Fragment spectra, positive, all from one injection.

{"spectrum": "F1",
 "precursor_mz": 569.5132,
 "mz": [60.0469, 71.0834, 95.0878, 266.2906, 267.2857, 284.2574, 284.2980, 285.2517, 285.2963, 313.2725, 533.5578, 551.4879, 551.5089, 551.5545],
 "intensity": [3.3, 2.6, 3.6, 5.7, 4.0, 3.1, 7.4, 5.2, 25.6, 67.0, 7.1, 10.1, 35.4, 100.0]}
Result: Composition C35H69O5+; not identified further. Retention time: 7.1 min.

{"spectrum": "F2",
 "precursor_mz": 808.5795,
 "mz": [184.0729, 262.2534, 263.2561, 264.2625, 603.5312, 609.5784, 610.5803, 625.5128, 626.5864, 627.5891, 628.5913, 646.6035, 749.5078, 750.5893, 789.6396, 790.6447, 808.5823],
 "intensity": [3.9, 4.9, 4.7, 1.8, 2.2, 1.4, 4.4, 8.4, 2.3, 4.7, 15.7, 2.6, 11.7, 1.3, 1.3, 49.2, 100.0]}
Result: Ion formula probably C44H84NNaO8P+. Retention time: 7.1 min.

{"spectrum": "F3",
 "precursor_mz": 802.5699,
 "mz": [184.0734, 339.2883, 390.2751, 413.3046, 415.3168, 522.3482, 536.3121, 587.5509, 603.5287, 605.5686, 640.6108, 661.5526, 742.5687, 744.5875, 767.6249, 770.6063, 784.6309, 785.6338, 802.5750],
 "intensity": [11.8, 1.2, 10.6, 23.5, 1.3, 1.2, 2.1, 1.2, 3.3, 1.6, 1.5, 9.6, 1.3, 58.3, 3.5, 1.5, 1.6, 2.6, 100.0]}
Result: Composition C47H81NO7P+; not identified further. Retention time: 7.2 min.

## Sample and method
Source: Mus musculus
Strain: BKS (C57BLKS/J)
Time: 36 weeks of age
Method: QTOF positive mode
Genotype: wild type
Treatment: high-fat diet (54% kcal lard)
Material: sciatic nerve
Data set: Metabolomics Workbench ST000780 - GNPS - High fat diet and sciatic nerves functions
MassIVE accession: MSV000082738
